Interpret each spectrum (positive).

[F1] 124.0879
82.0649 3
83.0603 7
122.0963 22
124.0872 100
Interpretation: Ion formula probably C6H10N3+. Observed at 1145 s.

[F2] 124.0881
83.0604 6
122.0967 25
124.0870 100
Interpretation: Ion formula probably C6H10N3+. Observed at 1148 s.

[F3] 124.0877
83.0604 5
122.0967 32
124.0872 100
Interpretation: Ion formula probably C6H10N3+. Observed at 1152 s.

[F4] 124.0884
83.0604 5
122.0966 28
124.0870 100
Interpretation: Ion formula probably C6H10N3+. Observed at 1156 s.

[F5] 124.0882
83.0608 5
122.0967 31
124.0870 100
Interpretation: Ion formula probably C6H10N3+. Observed at 1163 s.

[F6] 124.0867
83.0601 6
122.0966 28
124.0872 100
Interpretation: Ion formula probably C6H10N3+. Observed at 1171 s.

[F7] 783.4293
228.9761 3
329.0284 5
555.2220 6 "C28H36NaO10+"
783.4292 100 "C42H64NaO12+ (precursor)"
Interpretation: Ion formula probably C42H64NaO12+. A better scan would help confirm this. Estimated probability 0.82. Observed at 1176 s.

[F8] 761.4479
325.2345 14 "C17H34NaO4+"
535.4335 100
536.4374 34
537.4388 6
551.2499 17
552.2537 5
761.4472 22 "C37H70NaO12S+ (precursor)"
Interpretation: A weak lead: SQDG 28:0, C37H70O12S, [M+Na]+. A better scan would help confirm this. Estimated probability 0.54. Observed at 1176 s.

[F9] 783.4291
270.9867 2
329.0280 5
555.2207 7 "C28H36NaO10+"
783.4300 100 "C42H64NaO12+ (precursor)"
Interpretation: Ion formula probably C42H64NaO12+. A better scan would help confirm this. Estimated probability 0.81. Observed at 1178 s.

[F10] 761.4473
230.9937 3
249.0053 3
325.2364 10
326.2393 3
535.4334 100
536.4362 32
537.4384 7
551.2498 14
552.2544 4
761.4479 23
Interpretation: A weak lead: SQDG 28:0, C37H70O12S, [M+Na]+. A better scan would help confirm this. Estimated probability 0.62. Observed at 1178 s.

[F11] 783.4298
228.9748 1
270.9851 2
288.9979 1
329.0289 4
555.2202 7 "C28H36NaO10+"
783.4290 100 "C42H64NaO12+ (precursor)"
Interpretation: Ion formula probably C42H64NaO12+. A better scan would help confirm this. Estimated probability 0.77. Observed at 1179 s.

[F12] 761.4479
230.9937 4
325.2348 11 "C17H34NaO4+"
326.2389 3
535.4335 100
536.4365 39
537.4394 8
551.2497 15 "C23H44NaO11S+"
552.2541 4
761.4482 23 "C37H70NaO12S+ (precursor)"
Interpretation: A weak lead: SQDG 28:0, C37H70O12S, [M+Na]+. A better scan would help confirm this. Estimated probability 0.53. Observed at 1179 s.

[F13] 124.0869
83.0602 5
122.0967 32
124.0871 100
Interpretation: Ion formula probably C6H10N3+. Observed at 1180 s.

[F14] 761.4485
230.9930 2
325.2347 11 "C17H34NaO4+"
326.2391 2
535.4332 100
536.4361 31
537.4394 7
551.2491 16 "C23H44NaO11S+"
552.2532 4
761.4475 21 "C37H70NaO12S+ (precursor)"
Interpretation: A weak lead: SQDG 28:0, C37H70O12S, [M+Na]+. A better scan would help confirm this. Estimated probability 0.60. Observed at 1181 s.

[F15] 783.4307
198.9641 1
228.9746 1
270.9865 2
286.9816 1
329.0284 4
555.2207 5 "C28H36NaO10+"
556.2228 1
783.4296 100 "C42H64NaO12+ (precursor)"
Interpretation: Ion formula probably C42H64NaO12+. A better scan would help confirm this. Estimated probability 0.84. Observed at 1181 s.

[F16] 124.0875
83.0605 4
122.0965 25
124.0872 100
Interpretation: Ion formula probably C6H10N3+. Observed at 1181 s.

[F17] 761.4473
230.9929 3
325.2352 13 "C17H34NaO4+"
326.2396 2
535.4337 100
536.4369 35
537.4400 6
551.2501 15
552.2520 3
761.4469 23 "C37H70NaO12S+ (precursor)"
Interpretation: A weak lead: SQDG 28:0, C37H70O12S, [M+Na]+. A better scan would help confirm this. Estimated probability 0.63. Observed at 1182 s.

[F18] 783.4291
198.9650 1
270.9858 2
286.9813 1
329.0277 3 "C14H10NaO8+"
555.2211 7 "C28H36NaO10+"
556.2255 2
783.4301 100 "C42H64NaO12+ (precursor)"
Interpretation: Ion formula probably C42H64NaO12+. A better scan would help confirm this. Estimated probability 0.85. Observed at 1182 s.

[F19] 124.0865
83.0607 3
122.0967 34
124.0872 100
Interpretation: Ion formula probably C6H10N3+. Observed at 1183 s.

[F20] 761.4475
230.9938 2
325.2351 11 "C17H34NaO4+"
326.2382 2
535.4332 100
536.4368 33
537.4398 6
551.2498 16
552.2511 3
761.4464 20 "C37H70NaO12S+ (precursor)"
Interpretation: A weak lead: SQDG 28:0, C37H70O12S, [M+Na]+. A better scan would help confirm this. Estimated probability 0.64. Observed at 1184 s.

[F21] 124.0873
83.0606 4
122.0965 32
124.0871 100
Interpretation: Ion formula probably C6H10N3+. Observed at 1185 s.

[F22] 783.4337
168.9549 1
198.9651 1
270.9866 2
286.9811 2
329.0283 4
555.2214 6 "C28H36NaO10+"
783.4301 100 "C42H64NaO12+ (precursor)"
Interpretation: Ion formula probably C42H64NaO12+. A better scan would help confirm this. Estimated probability 0.74. Observed at 1186 s.

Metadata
Sample origin: Pseudo-nitzschia multistriata
MS platform: Bruker Daltonics maXis series
Medium: artificial sea water
Material: cell pellet endo-metabolites
Study: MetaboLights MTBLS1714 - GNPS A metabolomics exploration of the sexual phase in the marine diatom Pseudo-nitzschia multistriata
Tags: GNPS Metabolomics MetaboLights
